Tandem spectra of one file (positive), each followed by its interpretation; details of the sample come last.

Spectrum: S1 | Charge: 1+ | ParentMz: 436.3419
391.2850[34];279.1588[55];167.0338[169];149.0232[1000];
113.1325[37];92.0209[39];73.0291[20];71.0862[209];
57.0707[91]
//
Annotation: C26H46NO4+; most likely C26H42O4 as [M+NH4]+. No structure assigned. Likely class: Benzene and substituted derivatives. Elutes at 384 s.
Fragment ions: m/z 57.0707 C4H9+; m/z 71.0862 C5H11+; m/z 149.0232 C8H5O3+; m/z 167.0338 C8H7O4+
Structure candidates for C26H42O4 [M+NH4]+, most likely first: Dinonyl phthalate, CCCCCCCCCOC(=O)c1ccccc1C(=O)OCCCCCCCCC 0.11; Octyl decyl phthalate, CCCCCCCCCCOC(=O)c1ccccc1C(=O)OCCCCCCCC 0.05; 1-O-heptyl 2-O-undecyl benzene-1,2-dicarboxylate, CCCCCCCCCCCOC(=O)c1ccccc1C(=O)OCCCCCCC 0.04; bis(2-ethylheptyl) benzene-1,2-dicarboxylate, CCCCCC(CC)COC(=O)c1ccccc1C(=O)OCC(CC)CCCCC 0.03; other 0.77

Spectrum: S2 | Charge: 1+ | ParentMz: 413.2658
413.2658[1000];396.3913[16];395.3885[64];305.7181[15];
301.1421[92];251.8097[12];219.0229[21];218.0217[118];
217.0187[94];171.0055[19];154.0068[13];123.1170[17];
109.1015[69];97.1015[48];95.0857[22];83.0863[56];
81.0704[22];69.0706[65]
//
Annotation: Composition C24H38NaO4+; not identified further. A better scan would help confirm this. Elutes at 384 s.
Fragment ions: m/z 69.0706 C5H9+; m/z 81.0704 C6H9+; m/z 83.0863 C6H11+; m/z 95.0857 C7H11+; m/z 97.1015 C7H13+; m/z 109.1015 C8H13+; m/z 123.1170 C9H15+; m/z 301.1421 C16H22NaO4+ loss of C8H16; m/z 413.2658 C24H38NaO4+ precursor

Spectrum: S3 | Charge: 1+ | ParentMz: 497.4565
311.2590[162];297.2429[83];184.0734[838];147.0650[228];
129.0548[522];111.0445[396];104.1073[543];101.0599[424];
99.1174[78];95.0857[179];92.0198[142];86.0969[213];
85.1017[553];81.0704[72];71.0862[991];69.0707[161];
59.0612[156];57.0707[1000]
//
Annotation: By mass alone: 129.0548 C6H9O3+, 111.0445 C6H7O2+, 104.1073 C5H14NO+, 101.0599 C5H9O2+, 99.1174 C7H15+, 95.0857 C7H11+, 86.0969 C5H12N+, 85.1017 C6H13+, 81.0704 C6H9+, 71.0862 C5H11+. Commonly read as 104.1073 (choline), though other structures fit. Elutes at 385 s.

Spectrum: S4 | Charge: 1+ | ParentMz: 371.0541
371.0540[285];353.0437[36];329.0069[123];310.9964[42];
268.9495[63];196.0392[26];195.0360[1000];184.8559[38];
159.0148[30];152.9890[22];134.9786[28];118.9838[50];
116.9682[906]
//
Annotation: Reads as metal adduct ion. Elutes at 386 s.

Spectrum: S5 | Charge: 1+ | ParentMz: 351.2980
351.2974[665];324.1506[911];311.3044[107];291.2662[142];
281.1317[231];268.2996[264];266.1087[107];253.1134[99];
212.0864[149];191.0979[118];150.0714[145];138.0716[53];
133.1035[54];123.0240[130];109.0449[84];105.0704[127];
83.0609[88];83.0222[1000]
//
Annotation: By mass alone: 105.0704 C8H9+, 83.0609 C4H7N2+. Elutes at 386 s.

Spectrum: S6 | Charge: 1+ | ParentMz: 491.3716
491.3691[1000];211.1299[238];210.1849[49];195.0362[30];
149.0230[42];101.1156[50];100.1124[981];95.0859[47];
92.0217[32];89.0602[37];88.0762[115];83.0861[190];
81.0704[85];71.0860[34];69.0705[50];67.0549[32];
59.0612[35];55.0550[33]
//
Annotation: By mass alone: 100.1124 C6H14N+, 88.0762 C4H10NO+, 83.0861 C6H11+, 81.0704 C6H9+, 69.0705 C5H9+. Elutes at 386 s.

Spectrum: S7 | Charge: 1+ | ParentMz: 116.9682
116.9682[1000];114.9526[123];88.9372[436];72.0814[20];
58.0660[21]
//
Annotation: Reads as inorganic or metal-containing ion. Elutes at 386 s.

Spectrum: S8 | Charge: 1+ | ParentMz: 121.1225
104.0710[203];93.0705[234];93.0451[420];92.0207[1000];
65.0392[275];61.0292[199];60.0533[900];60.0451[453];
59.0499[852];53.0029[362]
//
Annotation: Not annotated. Elutes at 387 s.

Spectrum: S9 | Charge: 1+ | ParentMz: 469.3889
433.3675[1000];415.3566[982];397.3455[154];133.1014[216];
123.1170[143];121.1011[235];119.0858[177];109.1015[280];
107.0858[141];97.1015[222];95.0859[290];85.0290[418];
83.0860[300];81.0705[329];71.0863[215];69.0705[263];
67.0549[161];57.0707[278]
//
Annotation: By mass alone: 133.1014 C10H13+, 123.1170 C9H15+, 121.1011 C9H13+, 119.0858 C9H11+, 109.1015 C8H13+, 107.0858 C8H11+, 97.1015 C7H13+, 95.0859 C7H11+, 85.0290 C4H5O2+, 83.0860 C6H11+, 81.0705 C6H9+, 69.0705 C5H9+, 67.0549 C5H7+. Elutes at 387 s.

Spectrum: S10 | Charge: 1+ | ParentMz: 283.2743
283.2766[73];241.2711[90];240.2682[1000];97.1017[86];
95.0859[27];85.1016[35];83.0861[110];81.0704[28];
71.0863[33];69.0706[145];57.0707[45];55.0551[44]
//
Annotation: C17H35N2O+; most likely C17H34N2O as [M+H]+. No structure assigned. Elutes at 387 s.

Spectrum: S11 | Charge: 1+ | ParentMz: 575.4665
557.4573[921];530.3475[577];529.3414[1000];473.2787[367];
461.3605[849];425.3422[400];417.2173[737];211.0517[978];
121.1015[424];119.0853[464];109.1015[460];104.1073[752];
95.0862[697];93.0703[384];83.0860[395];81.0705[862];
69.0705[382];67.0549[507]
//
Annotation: Neutral losses: H2O to 557.4573. By mass alone: 121.1015 C9H13+, 109.1015 C8H13+, 104.1073 C5H14NO+, 95.0862 C7H11+, 93.0703 C7H9+, 83.0860 C6H11+, 81.0705 C6H9+, 69.0705 C5H9+. Commonly read as 104.1073 (choline), though other structures fit. Elutes at 387 s.

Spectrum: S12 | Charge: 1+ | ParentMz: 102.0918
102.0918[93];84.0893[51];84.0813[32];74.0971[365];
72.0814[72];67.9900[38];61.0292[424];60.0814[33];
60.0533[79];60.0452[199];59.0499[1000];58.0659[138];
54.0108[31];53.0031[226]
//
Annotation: Ion formula probably C5H12NO+. Elutes at 388 s.
Fragment ions: m/z 58.0659 C3H8N+ loss of C2H4O; m/z 59.0499 C3H7O+ loss of C2H5N; m/z 60.0452 C2H6NO+ loss of C3H6; m/z 72.0814 C4H10N+ loss of CH2O; m/z 74.0971 C4H12N+ loss of CO; m/z 102.0918 C5H12NO+ precursor

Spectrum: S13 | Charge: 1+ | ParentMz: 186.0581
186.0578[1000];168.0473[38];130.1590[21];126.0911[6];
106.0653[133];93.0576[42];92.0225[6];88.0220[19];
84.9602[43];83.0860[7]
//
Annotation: Ion formula probably C8H12NO2S+. Elutes at 388 s.
Fragment ions: m/z 83.0860 C6H11+ loss of C2HNO2S; m/z 88.0220 C3H6NS+ loss of C5H6O2; m/z 93.0576 C6H7N+•; m/z 106.0653 C7H8N+ loss of CH4O2S; m/z 126.0911 C7H12NO+ loss of COS; m/z 168.0473 C8H10NOS+ loss of H2O; m/z 186.0578 C8H12NO2S+ precursor

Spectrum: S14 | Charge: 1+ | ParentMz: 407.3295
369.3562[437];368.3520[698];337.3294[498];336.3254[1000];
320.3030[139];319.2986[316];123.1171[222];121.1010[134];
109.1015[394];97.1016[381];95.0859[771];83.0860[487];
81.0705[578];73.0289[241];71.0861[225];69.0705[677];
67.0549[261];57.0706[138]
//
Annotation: By mass alone: 123.1171 C9H15+, 109.1015 C8H13+, 97.1016 C7H13+, 95.0859 C7H11+, 83.0860 C6H11+, 81.0705 C6H9+, 73.0289 C3H5O2+, 71.0861 C5H11+, 69.0705 C5H9+, 67.0549 C5H7+. Elutes at 388 s.

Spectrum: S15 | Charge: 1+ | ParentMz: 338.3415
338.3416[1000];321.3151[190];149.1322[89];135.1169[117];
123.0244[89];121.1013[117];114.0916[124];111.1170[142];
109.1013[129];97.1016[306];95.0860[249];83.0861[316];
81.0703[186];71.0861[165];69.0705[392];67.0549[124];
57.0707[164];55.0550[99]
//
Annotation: C22H44NO+; most likely C22H43NO as [M+H]+. No structure assigned. Elutes at 389 s.
Fragment ions: m/z 55.0550 C4H7+; m/z 57.0707 C4H9+; m/z 67.0549 C5H7+; m/z 69.0705 C5H9+; m/z 71.0861 C5H11+; m/z 81.0703 C6H9+; m/z 83.0861 C6H11+; m/z 95.0860 C7H11+; m/z 97.1016 C7H13+; m/z 109.1013 C8H13+; m/z 111.1170 C8H15+; m/z 114.0916 C6H12NO+; m/z 121.1013 C9H13+; m/z 135.1169 C10H15+; m/z 149.1322 C11H17+ loss of C11H27NO; m/z 338.3416 C22H44NO+ precursor

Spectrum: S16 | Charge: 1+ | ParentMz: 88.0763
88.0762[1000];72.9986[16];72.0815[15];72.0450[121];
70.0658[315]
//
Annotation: C4H10NO+; most likely C4H9NO as [M+H]+. No structure assigned. Elutes at 389 s.
Fragment ions: m/z 70.0658 C4H8N+ loss of H2O; m/z 72.0450 C3H6NO+ loss of CH4; m/z 88.0762 C4H10NO+ precursor

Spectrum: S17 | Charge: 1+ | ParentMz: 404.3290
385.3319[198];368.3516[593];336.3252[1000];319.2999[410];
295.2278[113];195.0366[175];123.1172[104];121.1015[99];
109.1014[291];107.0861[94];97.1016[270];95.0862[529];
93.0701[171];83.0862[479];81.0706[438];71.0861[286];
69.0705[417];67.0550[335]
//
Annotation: Ion formula probably C23H47ClNO2+. Elutes at 390 s.
Fragment ions: m/z 67.0550 C5H7+; m/z 69.0705 C5H9+; m/z 71.0861 C5H11+; m/z 81.0706 C6H9+; m/z 83.0862 C6H11+; m/z 93.0701 C7H9+; m/z 95.0862 C7H11+; m/z 97.1016 C7H13+; m/z 107.0861 C8H11+; m/z 109.1014 C8H13+; m/z 121.1015 C9H13+; m/z 123.1172 C9H15+

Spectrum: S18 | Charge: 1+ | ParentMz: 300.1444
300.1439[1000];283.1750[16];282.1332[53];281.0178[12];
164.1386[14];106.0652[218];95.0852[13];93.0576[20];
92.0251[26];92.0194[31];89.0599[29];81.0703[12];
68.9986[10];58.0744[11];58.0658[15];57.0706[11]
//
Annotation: Formula candidates: C14H22NO6+ 0.58. Top candidate: [M+H]+ of C14H21NO6. Under C14H22NO6+: assigned ions: 106.0652 C7H8N+, 95.0852 C7H11+, 89.0599 C4H9O2+, 81.0703 C6H9+, 58.0658 C3H8N+, 57.0706 C4H9+. Elutes at 391 s.

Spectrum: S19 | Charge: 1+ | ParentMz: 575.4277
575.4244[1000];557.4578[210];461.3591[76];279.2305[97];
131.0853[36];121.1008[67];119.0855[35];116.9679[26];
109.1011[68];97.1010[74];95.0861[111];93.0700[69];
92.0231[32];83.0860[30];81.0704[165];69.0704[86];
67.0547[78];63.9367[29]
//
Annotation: By mass alone: 119.0855 C9H11+, 109.1011 C8H13+, 97.1010 C7H13+, 95.0861 C7H11+, 93.0700 C7H9+, 83.0860 C6H11+, 81.0704 C6H9+, 69.0704 C5H9+, 67.0547 C5H7+. Elutes at 392 s.

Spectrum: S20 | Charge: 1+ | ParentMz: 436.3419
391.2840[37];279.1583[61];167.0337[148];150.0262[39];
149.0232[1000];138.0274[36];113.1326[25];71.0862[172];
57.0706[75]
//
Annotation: C26H46NO4+; most likely C26H42O4 as [M+NH4]+. No structure assigned. Elutes at 393 s.
Fragment ions: m/z 57.0706 C4H9+; m/z 71.0862 C5H11+; m/z 149.0232 C8H5O3+; m/z 167.0337 C8H7O4+
Structure candidates for C26H42O4 [M+NH4]+, most likely first: Dinonyl phthalate, CCCCCCCCCOC(=O)c1ccccc1C(=O)OCCCCCCCCC 0.11; Octyl decyl phthalate, CCCCCCCCCCOC(=O)c1ccccc1C(=O)OCCCCCCCC 0.05; 1-O-heptyl 2-O-undecyl benzene-1,2-dicarboxylate, CCCCCCCCCCCOC(=O)c1ccccc1C(=O)OCCCCCCC 0.04; bis(2-ethylheptyl) benzene-1,2-dicarboxylate, CCCCCC(CC)COC(=O)c1ccccc1C(=O)OCC(CC)CCCCC 0.03; other 0.77

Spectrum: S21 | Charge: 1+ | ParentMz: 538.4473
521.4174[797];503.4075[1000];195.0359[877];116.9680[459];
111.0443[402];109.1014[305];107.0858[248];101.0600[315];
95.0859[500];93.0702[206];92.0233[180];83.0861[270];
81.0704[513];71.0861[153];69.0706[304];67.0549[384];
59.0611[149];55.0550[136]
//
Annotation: By mass alone: 111.0443 C6H7O2+, 109.1014 C8H13+, 107.0858 C8H11+, 101.0600 C5H9O2+, 95.0859 C7H11+, 93.0702 C7H9+, 83.0861 C6H11+, 81.0704 C6H9+, 71.0861 C5H11+, 69.0706 C5H9+. Elutes at 393 s.

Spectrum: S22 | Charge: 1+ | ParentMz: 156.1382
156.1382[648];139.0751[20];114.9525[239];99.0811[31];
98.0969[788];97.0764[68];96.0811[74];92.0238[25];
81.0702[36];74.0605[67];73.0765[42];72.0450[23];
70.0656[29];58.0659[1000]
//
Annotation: Tentatively Triacetonamine, CC1(C)CC(=O)CC(C)(C)N1 (C9H17NO, [M+H]+). Elutes at 393 s.
Fragment ions: m/z 58.0659 C3H8N+ loss of C6H10O; m/z 74.0605 C3H8NO+ loss of C6H10; m/z 96.0811 C6H10N+ loss of C3H8O; m/z 98.0969 C6H12N+ loss of C3H6O; m/z 156.1382 C9H18NO+ precursor
Structure candidates for C9H17NO [M+H]+, most likely first: Triacetonamine, CC1(C)CC(=O)CC(C)(C)N1 0.66; other 0.34

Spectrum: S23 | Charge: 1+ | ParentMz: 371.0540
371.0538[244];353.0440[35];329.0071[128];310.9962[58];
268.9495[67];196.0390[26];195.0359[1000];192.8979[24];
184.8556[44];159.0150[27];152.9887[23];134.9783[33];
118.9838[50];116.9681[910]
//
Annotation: Reads as metal adduct ion. Elutes at 394 s.

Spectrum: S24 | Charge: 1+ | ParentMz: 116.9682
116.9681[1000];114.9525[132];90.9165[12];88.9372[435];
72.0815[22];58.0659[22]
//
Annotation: Reads as inorganic or metal-containing ion. Elutes at 395 s.

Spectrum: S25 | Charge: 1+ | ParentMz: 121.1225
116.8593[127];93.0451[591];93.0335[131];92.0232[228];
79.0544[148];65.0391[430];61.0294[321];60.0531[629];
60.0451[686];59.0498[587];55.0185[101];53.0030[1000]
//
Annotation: Not annotated. Elutes at 395 s.

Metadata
Organism or sample type: Homo sapiens
Acquired on: Q-Exactive MS
Study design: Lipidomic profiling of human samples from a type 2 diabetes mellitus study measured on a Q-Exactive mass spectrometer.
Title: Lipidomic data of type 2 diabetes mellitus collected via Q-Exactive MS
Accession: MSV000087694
